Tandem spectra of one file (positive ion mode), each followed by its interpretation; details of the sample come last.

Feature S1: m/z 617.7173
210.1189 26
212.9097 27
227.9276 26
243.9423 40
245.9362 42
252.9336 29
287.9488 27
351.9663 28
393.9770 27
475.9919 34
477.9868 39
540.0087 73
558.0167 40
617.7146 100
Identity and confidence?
Likely inorganic or metal-containing ion. Elutes at 7.2 min.

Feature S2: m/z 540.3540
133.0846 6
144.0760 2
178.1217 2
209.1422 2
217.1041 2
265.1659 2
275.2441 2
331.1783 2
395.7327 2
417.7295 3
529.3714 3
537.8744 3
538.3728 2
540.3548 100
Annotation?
By mass alone: 144.0760 C5H10N3O2+. No confident formula. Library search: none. Elutes at 7.5 min.

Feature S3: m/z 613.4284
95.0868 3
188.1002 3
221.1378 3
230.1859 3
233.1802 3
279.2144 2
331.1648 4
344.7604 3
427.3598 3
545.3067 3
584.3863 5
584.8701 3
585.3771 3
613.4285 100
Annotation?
The ion is C32H62NaO9+. This scan alone may not settle the call. Elutes at 7.5 min.

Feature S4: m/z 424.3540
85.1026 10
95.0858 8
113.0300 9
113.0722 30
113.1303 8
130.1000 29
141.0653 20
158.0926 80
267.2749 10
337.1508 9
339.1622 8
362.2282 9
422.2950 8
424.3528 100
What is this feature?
Best ion formula, uncertain: C24H46N3O3+. This scan alone may not settle the call. Elutes at 7.2 min.

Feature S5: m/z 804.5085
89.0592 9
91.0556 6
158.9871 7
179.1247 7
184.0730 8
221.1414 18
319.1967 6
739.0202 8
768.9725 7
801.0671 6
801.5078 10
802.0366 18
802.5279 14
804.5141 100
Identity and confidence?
By mass alone: 89.0592 C4H9O2+. Often a marker: 89.0592 (polyethylene glycol unit); isomers are possible. No confident formula. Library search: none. Elutes at 7.3 min.

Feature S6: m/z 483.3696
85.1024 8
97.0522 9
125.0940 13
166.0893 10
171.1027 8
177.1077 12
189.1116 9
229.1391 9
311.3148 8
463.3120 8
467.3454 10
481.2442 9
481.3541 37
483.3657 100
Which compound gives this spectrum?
Best ion formula, uncertain: C28H51O6+. This scan alone may not settle the call. Elutes at 7.6 min.

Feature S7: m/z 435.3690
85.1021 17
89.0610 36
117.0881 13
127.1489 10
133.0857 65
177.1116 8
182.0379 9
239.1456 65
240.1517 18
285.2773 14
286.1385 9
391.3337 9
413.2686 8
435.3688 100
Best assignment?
The ion is C24H51O6+. This scan alone may not settle the call. Elutes at 7.2 min.

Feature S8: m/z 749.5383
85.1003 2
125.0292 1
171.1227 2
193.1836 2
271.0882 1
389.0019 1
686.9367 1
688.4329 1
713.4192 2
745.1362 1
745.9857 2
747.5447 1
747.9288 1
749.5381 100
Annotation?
Best ion formula, uncertain: C38H78NaO12+. This ion alone may not settle the call. Elutes at 7.7 min.

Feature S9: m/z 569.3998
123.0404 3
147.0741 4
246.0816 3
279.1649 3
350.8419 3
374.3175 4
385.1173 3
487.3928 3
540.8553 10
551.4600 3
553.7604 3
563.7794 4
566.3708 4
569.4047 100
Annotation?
Best ion formula, uncertain: C30H58NaO8+. This scan alone may not settle the call. Elutes at 7.5 min.

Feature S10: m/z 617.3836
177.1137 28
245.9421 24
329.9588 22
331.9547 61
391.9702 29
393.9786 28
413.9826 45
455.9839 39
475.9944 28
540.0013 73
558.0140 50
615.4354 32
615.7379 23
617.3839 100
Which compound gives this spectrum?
Best ion formula, uncertain: C30H58NaO11+. This spectrum alone may not be enough to confirm it. Much of the strong signal is not assigned to this ion. Elutes at 7.3 min.

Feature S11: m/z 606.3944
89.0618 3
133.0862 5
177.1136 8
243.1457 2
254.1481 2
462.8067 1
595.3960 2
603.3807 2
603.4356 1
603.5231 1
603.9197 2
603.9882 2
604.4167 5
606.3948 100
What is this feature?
By mass alone: 133.0862 C6H13O3+. Often a marker: 133.0862 (polyethylene glycol unit); isomers are possible. No confident formula. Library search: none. Elutes at 7.5 min.

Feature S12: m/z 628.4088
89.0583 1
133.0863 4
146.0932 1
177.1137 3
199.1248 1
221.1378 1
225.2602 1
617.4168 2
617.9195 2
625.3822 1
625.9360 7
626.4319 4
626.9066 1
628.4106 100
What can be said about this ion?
Best ion formula, uncertain: C30H62NO10S+. This scan alone may not settle the call. Elutes at 7.4 min.

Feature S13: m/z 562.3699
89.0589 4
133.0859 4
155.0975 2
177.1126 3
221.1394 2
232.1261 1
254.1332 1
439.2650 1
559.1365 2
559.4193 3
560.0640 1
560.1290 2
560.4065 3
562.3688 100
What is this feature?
By mass alone: 133.0859 C6H13O3+, 89.0589 C4H9O2+. Often a marker: 133.0859 (polyethylene glycol unit), 89.0589 (polyethylene glycol unit); isomers are possible. No confident formula. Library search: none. Elutes at 7.5 min.

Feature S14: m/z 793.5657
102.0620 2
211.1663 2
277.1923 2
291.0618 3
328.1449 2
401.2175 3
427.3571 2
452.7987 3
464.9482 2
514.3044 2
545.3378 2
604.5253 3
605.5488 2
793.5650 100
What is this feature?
Best ion formula, uncertain: C40H82NaO13+. This ion alone may not settle the call. Elutes at 7.6 min.

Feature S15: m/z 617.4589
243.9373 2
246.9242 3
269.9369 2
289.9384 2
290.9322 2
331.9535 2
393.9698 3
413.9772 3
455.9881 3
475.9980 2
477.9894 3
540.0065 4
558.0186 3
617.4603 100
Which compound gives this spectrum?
Best ion formula, uncertain: C32H66NaO9+. This ion alone may not settle the call. Elutes at 7.7 min.

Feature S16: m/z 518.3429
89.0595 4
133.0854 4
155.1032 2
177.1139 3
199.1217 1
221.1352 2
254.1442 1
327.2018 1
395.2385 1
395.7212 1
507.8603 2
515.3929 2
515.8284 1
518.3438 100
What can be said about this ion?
By mass alone: 89.0595 C4H9O2+. Often a marker: 89.0595 (polyethylene glycol unit); isomers are possible. No confident formula. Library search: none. Elutes at 7.5 min.

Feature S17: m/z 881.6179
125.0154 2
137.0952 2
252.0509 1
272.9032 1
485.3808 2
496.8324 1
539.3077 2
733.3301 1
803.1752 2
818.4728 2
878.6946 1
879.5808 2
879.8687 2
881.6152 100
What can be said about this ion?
Best ion formula, uncertain: C44H90NaO15+. This ion alone may not settle the call. Elutes at 7.6 min.

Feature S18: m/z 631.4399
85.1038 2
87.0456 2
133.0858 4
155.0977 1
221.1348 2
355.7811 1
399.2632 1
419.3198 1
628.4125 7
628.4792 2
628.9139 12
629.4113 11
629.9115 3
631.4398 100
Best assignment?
Best ion formula, uncertain: C32H64NaO10+. This scan alone may not settle the call. Elutes at 7.4 min.

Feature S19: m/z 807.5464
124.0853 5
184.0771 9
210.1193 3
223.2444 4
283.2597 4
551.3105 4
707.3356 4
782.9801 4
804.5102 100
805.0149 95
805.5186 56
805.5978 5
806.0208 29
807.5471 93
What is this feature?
Best ion formula, uncertain: C40H80NaO14+. This ion alone may not settle the call. Much of the strong signal is not assigned to this ion. Elutes at 7.3 min.

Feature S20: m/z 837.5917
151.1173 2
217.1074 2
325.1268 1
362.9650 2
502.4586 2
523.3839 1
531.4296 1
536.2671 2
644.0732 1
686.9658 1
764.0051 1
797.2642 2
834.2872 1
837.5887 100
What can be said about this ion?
Best ion formula, uncertain: C42H86NaO14+. This ion alone may not settle the call. Elutes at 7.6 min.

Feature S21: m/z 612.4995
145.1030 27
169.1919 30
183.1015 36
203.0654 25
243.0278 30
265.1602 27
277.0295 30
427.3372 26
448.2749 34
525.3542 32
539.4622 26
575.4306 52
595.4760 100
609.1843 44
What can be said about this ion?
No confident formula. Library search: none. Elutes at 7.7 min.

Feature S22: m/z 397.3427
113.0698 3
114.0552 37 C5H8NO2+
131.0816 100 C5H11N2O2+
132.0835 5
397.3429 91 precursor
What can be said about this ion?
C23H45N2O3+; most likely C23H44N2O3 as [M+H]+. No structure assigned. Elutes at 7.3 min.
Ranked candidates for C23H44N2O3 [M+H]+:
- CCCCCCCCCCCCCCCCCC(=O)NCCN1CCOC1=O (in silico) (0.16)
- none of these (0.84)

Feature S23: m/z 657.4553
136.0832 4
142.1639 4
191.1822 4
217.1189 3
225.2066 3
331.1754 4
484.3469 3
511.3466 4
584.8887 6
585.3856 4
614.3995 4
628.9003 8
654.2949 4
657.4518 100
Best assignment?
Best ion formula, uncertain: C34H66NaO10+. This scan alone may not settle the call. Elutes at 7.5 min.

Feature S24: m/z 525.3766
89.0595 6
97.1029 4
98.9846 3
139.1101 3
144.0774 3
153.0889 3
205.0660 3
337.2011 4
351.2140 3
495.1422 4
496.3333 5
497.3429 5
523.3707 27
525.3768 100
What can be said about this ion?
The ion is C28H54NaO7+. This scan alone may not settle the call. Elutes at 7.5 min.

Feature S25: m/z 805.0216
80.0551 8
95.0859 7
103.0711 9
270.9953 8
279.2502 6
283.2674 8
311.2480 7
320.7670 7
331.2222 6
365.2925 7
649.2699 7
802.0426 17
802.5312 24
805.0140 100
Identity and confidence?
By mass alone: 95.0859 C7H11+. No confident formula. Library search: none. Elutes at 7.3 min.

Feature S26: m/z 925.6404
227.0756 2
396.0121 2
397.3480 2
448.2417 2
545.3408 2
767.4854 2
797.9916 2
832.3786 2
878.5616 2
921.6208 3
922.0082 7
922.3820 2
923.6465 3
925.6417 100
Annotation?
Best ion formula, uncertain: C46H94NaO16+. This ion alone may not settle the call. Elutes at 7.6 min.

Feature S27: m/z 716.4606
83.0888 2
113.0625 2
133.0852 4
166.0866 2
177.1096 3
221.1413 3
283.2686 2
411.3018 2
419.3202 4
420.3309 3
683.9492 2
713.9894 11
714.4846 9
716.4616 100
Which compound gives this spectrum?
Best ion formula, uncertain: C34H70NO12S+. Elutes at 7.4 min.

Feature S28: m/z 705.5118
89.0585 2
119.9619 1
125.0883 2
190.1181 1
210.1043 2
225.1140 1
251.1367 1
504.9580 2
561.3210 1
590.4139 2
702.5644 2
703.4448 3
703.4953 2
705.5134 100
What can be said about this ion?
Best ion formula, uncertain: C36H74NaO11+. This ion alone may not settle the call. Elutes at 7.6 min.

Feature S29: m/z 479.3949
85.1008 17 C6H13+
89.0590 54
99.1177 28
117.0895 11
133.0855 100
134.0938 11
177.1141 24
241.2540 11
283.1736 34 C12H27O7+
284.1795 10
285.2798 36
418.3420 38
419.3413 12
479.3915 68 precursor
Which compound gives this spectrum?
C26H55O7+; most likely C26H54O7 as [M+H]+. No structure assigned. This scan alone may not settle the call. Elutes at 7.1 min.
Ranked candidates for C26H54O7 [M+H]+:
- 3,6,9,12,15,18-Hexaoxadotriacontan-1-ol, CCCCCCCCCCCCCCOCCOCCOCCOCCOCCOCCO (0.18)
- CCCCCCCCCCOCCOCCOCCOCCOCCOCCCCCCO (0.03)
- none of these (0.79)
